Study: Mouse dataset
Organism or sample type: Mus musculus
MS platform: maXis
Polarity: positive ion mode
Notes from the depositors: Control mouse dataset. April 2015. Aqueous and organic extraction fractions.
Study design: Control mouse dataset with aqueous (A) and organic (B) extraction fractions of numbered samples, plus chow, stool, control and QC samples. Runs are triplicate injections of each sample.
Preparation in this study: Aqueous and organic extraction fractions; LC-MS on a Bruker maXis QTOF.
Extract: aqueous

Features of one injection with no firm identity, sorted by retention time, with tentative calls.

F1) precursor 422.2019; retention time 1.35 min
103.054 171 C8H7+
110.068 147
120.080 999
121.085 182
129.066 151 C5H9N2O2+
129.101 194
156.109 136
177.097 140 C5H13N4O3+
191.117 197 C11H15N2O+
219.113 134 C12H15N2O2+
231.109 146 C8H15N4O4+ loss of C11H13NO2
276.128 156 C9H18N5O5+ loss of C10H10O
295.194 149
313.202 170 C18H25N4O+ loss of CH3NO5
-> Likely formula C19H27N5O6 ([M+H]+, ion C19H28N5O6+). A better scan would help confirm this.

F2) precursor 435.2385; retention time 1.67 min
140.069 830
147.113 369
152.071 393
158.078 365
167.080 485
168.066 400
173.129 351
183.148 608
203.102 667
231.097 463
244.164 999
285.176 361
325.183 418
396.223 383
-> Probably not a sample metabolite as such: magnesium adduct ion, MgC15H38N3O8Na+.

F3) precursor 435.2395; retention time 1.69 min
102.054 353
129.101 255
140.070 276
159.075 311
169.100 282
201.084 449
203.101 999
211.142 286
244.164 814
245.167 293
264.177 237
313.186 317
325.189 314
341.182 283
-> Small ions: 102.054 C4H8NO2+. No confident formula. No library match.

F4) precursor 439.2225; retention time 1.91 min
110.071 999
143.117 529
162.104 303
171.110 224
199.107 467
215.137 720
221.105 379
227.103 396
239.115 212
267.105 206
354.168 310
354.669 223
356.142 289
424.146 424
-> No confident formula. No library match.

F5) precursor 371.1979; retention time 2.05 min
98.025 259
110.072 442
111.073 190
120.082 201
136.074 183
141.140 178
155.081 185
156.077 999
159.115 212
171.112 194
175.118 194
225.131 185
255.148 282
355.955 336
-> Small ions: 98.025 C4H4NO2+. No confident formula. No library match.

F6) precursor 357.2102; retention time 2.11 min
102.055 203 C4H8NO2+
129.101 429
130.086 168 C6H12NO2+
136.074 174 C6H8N4+•
147.113 302 C6H15N2O2+
155.084 175 C12H11+
159.112 999 C7H15N2O2+ loss of C9H14N2O3
167.101 168 C5H15N2O4+ loss of C11H14N2O
185.088 168
244.132 163 C15H18NO2+ loss of CH11N3O3
244.163 673
301.189 159
331.202 206
355.277 209
-> Ion formula probably C16H29N4O5+. This spectrum alone may not be enough to confirm it.
Possible structures for C16H28N4O5 [M+H]+ (probability): CC(C)CC(N)C(=O)NCC(=O)N1CCCC1C(=O)NC(C)C(=O)O (in silico), p=0.06 | CCC(C)C(N)C(=O)NCC(=O)N1CCCC1C(=O)NC(C)C(=O)O (in silico), p=0.05 | none of these, p=0.89

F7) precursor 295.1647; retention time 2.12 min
91.053 258
93.070 60 C7H9+
109.102 77 C8H13+ loss of C7H10N2O4
110.075 76
119.048 239 C8H7O+ loss of C7H16N2O3
119.084 73
120.056 55
121.063 50
129.100 106
136.076 999 C8H10NO+ loss of C7H13NO3
137.078 113
143.980 55
170.062 60
240.126 71
-> Tentatively H-Tyr-Leu-OH, CC(C)CC(NC(=O)C(N)Cc1ccc(O)cc1)C(=O)O or a related isomer (C15H22N2O4, [M+H]+). Class: Carboxylic acids and derivatives.
Possible structures for C15H22N2O4 [M+H]+ (probability): H-Tyr-Leu-OH, CC(C)CC(NC(=O)C(N)Cc1ccc(O)cc1)C(=O)O, p=0.08 | H-Tyr-Ile-OH, CCC(C)C(NC(=O)C(N)Cc1ccc(O)cc1)C(=O)O, p=0.07 | none of these, p=0.85

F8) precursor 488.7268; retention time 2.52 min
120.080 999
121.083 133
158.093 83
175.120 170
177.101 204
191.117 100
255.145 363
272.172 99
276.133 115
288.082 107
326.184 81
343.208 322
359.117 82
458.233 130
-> No confident formula. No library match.
